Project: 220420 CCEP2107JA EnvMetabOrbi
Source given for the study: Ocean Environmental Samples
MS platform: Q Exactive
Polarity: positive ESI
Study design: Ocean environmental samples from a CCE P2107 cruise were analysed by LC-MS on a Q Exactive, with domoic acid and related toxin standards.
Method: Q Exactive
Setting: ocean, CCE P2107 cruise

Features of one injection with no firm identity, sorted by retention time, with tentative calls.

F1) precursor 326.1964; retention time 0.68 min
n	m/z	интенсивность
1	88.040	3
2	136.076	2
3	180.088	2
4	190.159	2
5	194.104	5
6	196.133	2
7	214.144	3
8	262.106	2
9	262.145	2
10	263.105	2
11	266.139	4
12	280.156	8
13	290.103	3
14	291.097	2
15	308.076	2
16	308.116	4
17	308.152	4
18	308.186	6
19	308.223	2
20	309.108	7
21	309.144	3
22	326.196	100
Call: Ion formula probably C17H28NO5+.

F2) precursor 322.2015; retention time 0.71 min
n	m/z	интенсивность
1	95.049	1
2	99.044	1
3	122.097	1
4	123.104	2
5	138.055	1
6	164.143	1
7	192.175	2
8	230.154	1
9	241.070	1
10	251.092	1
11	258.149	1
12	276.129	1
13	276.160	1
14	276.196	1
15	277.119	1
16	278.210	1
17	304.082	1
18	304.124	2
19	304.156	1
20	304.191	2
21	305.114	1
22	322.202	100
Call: Ion formula C18H28NO4+; adduct and structure open. A better scan would help confirm this.
Peak assignments: 322.202 C18H28NO4+ (precursor); 304.191 C18H26NO3+ loss of H2O; 276.196 C17H26NO2+ loss of CH2O2; 276.160 C16H22NO3+ loss of C2H6O; 258.149 C16H20NO2+ loss of C2H8O2; 230.154 C15H20NO+ loss of C3H8O3; 192.175 C13H22N+; 164.143 C11H18N+; 138.055 C7H8NO2+; 122.097 C8H12N+; 99.044 C5H7O2+; 95.049 C6H7O+

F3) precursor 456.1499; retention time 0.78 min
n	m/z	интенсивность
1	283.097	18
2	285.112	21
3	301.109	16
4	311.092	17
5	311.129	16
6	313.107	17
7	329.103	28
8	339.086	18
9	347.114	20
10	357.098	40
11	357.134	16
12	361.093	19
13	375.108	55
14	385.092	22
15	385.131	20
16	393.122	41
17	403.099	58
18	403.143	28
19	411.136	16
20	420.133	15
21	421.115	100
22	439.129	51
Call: Ion formula probably C20H26NO11+.

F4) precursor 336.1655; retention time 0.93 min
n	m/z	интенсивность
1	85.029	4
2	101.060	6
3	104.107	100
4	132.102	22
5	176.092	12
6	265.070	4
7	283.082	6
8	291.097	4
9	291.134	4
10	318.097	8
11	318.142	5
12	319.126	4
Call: Tentative formulas, best first: C14H26NO8+, score 0.64. Under C14H26NO8+: fragments: 176.092 C7H14NO4+, 101.060 C5H9O2+, 85.029 C4H5O2+. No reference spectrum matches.

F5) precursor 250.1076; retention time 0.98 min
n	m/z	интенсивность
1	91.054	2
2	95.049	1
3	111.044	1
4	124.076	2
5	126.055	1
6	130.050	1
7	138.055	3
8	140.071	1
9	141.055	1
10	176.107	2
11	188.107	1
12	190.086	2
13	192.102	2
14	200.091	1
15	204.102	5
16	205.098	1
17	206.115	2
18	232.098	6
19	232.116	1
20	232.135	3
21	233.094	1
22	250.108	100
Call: Ion formula C13H16NO4+; adduct and structure open.
Peak assignments: 250.108 C13H16NO4+ (precursor); 204.102 C12H14NO2+ loss of CH2O2; 200.091 C9H14NO4+ loss of C4H2; 192.102 C11H14NO2+ loss of C2H2O2; 190.086 C11H12NO2+ loss of C2H4O2; 188.107 C12H14NO+ loss of CH2O3; 176.107 C11H14NO+ loss of C2H2O3; 141.055 C7H9O3+; 140.071 C7H10NO2+; 138.055 C7H8NO2+; 130.050 C5H8NO3+; 126.055 C6H8NO2+; 124.076 C7H10NO+; 111.044 C6H7O2+; 95.049 C6H7O+; 91.054 C7H7+

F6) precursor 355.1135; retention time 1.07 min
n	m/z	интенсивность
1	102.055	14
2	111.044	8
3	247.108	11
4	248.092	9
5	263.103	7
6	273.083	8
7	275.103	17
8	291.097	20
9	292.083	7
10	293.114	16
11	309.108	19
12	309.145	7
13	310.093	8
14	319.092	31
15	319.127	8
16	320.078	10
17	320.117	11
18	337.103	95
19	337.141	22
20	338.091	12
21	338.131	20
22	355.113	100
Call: C15H19N2O8+; most likely C15H18N2O8 as [M+H]+. No structure assigned.
Peak assignments: 355.113 C15H19N2O8+ (precursor); 337.103 C15H17N2O7+ loss of H2O; 319.092 C15H15N2O6+ loss of 2 H2O; 310.093 C14H16NO7+ loss of CH3NO; 309.108 C14H17N2O6+ loss of CH2O2; 293.114 C14H17N2O5+ loss of CH2O3; 292.083 C14H14NO6+ loss of CH5NO2; 275.103 C14H15N2O4+ loss of CH4O4; 263.103 C13H15N2O4+ loss of C2H4O4; 248.092 C13H14NO4+; 247.108 C13H15N2O3+; 111.044 C6H7O2+; 102.055 C4H8NO2+

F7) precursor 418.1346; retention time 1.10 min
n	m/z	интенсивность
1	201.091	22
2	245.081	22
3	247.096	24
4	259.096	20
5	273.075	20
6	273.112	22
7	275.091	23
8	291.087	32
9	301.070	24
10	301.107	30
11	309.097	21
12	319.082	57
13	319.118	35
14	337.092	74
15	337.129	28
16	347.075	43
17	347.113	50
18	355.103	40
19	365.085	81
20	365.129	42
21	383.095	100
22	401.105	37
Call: Ion formula probably C17H24NO11+.

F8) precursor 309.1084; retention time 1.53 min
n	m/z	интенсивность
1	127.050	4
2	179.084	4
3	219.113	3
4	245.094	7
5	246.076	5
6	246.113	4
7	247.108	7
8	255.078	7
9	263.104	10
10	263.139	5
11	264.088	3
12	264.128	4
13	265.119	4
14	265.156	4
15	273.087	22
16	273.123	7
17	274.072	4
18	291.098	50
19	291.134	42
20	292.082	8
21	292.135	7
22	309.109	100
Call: C14H17N2O6+; most likely C14H16N2O6 as [M+H]+. No structure assigned.
Peak assignments: 309.109 C14H17N2O6+ (precursor); 292.082 C14H14NO6+ loss of NH3; 291.098 C14H15N2O5+ loss of H2O; 274.072 C14H12NO5+ loss of H2O + NH3; 273.087 C14H13N2O4+ loss of 2 H2O; 265.119 C13H17N2O4+ loss of CO2; 247.108 C13H15N2O3+ loss of CH2O3; 246.076 C13H12NO4+ loss of CH5NO2; 219.113 C12H15N2O2+ loss of C2H2O4; 127.050 C5H7N2O2+
